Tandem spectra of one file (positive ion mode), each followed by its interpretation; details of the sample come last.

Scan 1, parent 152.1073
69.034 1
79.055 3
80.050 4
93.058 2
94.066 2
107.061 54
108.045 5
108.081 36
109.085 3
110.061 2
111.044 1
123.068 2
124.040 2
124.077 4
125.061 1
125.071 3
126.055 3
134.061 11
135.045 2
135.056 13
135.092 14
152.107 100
C9H14NO+; most likely C9H13NO as [M+H]+. No structure assigned. Retention time: 68 s.

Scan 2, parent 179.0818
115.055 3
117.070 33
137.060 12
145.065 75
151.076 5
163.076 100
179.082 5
Ion formula C9H11N2O2+; adduct and structure open. This scan alone may not settle the call. Much of the strong signal is not assigned to this ion. Retention time: 68 s.

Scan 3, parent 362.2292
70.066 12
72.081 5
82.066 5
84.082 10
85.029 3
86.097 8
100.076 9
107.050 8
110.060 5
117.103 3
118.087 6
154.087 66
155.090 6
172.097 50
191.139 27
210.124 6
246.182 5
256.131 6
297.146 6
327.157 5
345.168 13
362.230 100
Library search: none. Formula candidates: C16H32N3O6+ (score 0.50, explains 72%). Low-mass fragments fit 172.097 C8H14NO3+, 154.087 C8H12NO2+, 118.087 C5H12NO2+, 110.060 C6H8NO+, 107.050 C7H7O+, 100.076 C5H10NO+, 86.097 C5H12N+, 84.082 C5H10N+, 82.066 C5H8N+, 72.081 C4H10N+, 70.066 C4H8N+. Retention time: 68 s.

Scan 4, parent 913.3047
69.034 12 C4H5O+
81.034 13 C5H5O+
85.029 45 C4H5O2+
97.029 20 C5H5O2+
99.045 10 C5H7O2+
109.029 38 C6H5O2+
127.040 39 C6H7O3+
128.042 3
145.050 14 C6H9O4+
163.061 13 C6H11O5+
187.061 100 C8H11O5+
188.064 10
205.071 54 C8H13O6+
206.075 4
247.082 5 C10H15O7+
325.116 5
331.103 5 C14H19O9+
349.114 11 C14H21O10+
367.124 5 C14H23O11+
391.124 3
511.163 4
553.176 4
C34H57O28+; most likely C34H56O28 as [M+H]+. No structure assigned. Likely class: Organooxygen compounds. Retention time: 69 s.

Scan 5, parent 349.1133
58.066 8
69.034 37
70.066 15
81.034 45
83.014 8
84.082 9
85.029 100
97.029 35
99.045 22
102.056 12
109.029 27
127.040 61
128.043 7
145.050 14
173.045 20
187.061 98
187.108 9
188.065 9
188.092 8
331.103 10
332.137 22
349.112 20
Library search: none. No formula scored well. Mass differences fit H2O to 331.103, C6H10O5 to 187.061. Low-mass fragments fit 173.045 C7H9O5+, 145.050 C6H9O4+, 127.040 C6H7O3+, 109.029 C6H5O2+, 102.056 C4H8NO2+, 99.045 C5H7O2+, 97.029 C5H5O2+, 85.029 C4H5O2+, 84.082 C5H10N+, 83.014 C4H3O2+, 81.034 C5H5O+, 70.066 C4H8N+, 69.034 C4H5O+. Retention time: 69 s.

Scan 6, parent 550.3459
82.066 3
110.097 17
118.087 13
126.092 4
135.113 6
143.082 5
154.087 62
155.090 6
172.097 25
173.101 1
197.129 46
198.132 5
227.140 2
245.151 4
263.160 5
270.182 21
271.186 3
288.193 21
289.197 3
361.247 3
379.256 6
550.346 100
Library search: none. Formula candidates: C24H48N5O9+ (score 0.19, explains 90%). Low-mass fragments fit 172.097 C8H14NO3+, 154.087 C8H12NO2+, 143.082 C6H11N2O2+, 135.113 C5H15N2O2+, 126.092 C7H12NO+, 118.087 C5H12NO2+, 110.097 C7H12N+. Retention time: 70 s.

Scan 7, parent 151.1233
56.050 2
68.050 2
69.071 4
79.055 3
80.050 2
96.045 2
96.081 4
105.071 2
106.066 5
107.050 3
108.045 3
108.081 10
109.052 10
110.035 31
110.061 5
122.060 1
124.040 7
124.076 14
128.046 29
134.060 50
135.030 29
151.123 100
Tentative composition C9H15N2+. This ion alone may not settle the call. Much of the strong signal is not assigned to this ion. Retention time: 70 s.

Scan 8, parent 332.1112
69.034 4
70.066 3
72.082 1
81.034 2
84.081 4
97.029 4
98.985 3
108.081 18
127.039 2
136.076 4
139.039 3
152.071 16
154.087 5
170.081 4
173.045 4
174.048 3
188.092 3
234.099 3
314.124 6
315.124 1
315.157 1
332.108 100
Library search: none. No formula scored well. Low-mass fragments fit 152.071 C8H10NO2+, 136.076 C8H10NO+, 127.039 C6H7O3+, 108.081 C7H10N+, 97.029 C5H5O2+, 84.081 C5H10N+, 81.034 C5H5O+, 70.066 C4H8N+, 69.034 C4H5O+. Retention time: 70 s.

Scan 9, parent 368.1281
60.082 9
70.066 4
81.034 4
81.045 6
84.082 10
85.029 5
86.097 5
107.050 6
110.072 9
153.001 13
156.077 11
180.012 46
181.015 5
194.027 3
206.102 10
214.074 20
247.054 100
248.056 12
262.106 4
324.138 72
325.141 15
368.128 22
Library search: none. No formula scored well. Mass differences fit CO2 to 324.138. Low-mass fragments fit 110.072 C5H8N3+, 107.050 C7H7O+, 86.097 C5H12N+, 85.029 C4H5O2+, 84.082 C5H10N+, 81.045 C4H5N2+. Retention time: 70 s.

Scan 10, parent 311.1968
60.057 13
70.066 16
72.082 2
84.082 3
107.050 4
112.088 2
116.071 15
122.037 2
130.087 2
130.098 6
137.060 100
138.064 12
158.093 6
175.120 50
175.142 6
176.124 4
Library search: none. No formula scored well. Low-mass fragments fit 130.098 C5H12N3O+, 116.071 C5H10NO2+, 70.066 C4H8N+. Retention time: 70 s.

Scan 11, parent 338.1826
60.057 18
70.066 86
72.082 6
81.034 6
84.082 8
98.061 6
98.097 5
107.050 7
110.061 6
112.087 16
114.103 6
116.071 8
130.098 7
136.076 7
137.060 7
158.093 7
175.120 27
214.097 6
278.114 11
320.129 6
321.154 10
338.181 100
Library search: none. Formula candidates: C15H24N5O4+ (score 0.52, explains 68%). The first would be C15H23N5O4 as [M+H]+. If C15H24N5O4+: assigned ions: 175.120 C6H15N4O2+, 158.093 C6H12N3O2+, 137.060 C8H9O2+, 136.076 C8H10NO+, 130.098 C5H12N3O+, 116.071 C5H10NO2+, 114.103 C5H12N3+, 112.087 C5H10N3+, 110.061 C6H8NO+, 107.050 C7H7O+, 98.097 C6H12N+, 98.061 C5H8NO+, 84.082 C5H10N+, 81.034 C5H5O+, 72.082 C4H10N+, 70.066 C4H8N+. Retention time: 71 s.

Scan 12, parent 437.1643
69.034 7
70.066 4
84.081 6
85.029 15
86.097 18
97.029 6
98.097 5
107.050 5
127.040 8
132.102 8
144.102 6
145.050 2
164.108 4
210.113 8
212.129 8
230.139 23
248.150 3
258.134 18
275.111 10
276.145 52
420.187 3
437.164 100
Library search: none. No formula scored well. Mass differences fit C6H10O5 to 275.111. Low-mass fragments fit 164.108 C10H14NO+, 144.102 C7H14NO2+, 132.102 C6H14NO2+, 127.040 C6H7O3+, 107.050 C7H7O+, 98.097 C6H12N+, 97.029 C5H5O2+, 86.097 C5H12N+, 85.029 C4H5O2+, 84.081 C5H10N+, 70.066 C4H8N+, 69.034 C4H5O+. Retention time: 71 s.

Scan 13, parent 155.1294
70.066 100 C4H8N+
71.069 7
82.066 6 C5H8N+
84.045 7
85.029 3
86.061 3
94.066 4
96.045 9
110.061 8
110.072 13 C5H8N3+
110.097 2
112.088 45 C5H10N3+
113.091 3
114.056 2
128.071 5
138.056 7
155.130 6 C7H15N4+ precursor
C7H15N4+; most likely C7H14N4 as [M+H]+. No structure assigned. Retention time: 72 s.

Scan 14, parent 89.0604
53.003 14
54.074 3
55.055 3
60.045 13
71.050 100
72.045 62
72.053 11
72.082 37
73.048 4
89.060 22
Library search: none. No formula scored well. Mass differences fit H2O to 71.050. Low-mass fragments fit 71.050 C4H7O+, 60.045 C2H6NO+. Retention time: 73 s.

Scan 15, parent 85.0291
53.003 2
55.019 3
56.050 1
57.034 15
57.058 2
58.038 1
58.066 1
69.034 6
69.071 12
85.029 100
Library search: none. No formula scored well. Mass differences fit CO to 57.034, CH2O to 55.019, CH4O to 53.003. Low-mass fragments fit 69.034 C4H5O+. Retention time: 73 s.

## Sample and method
Organism or sample type: Cyrtopodium glutiniferum
Instrument: Q Exactive Plus
Preparation in this study: Orchid extracts analysed on a Q Exactive Plus mass spectrometer.
Dataset: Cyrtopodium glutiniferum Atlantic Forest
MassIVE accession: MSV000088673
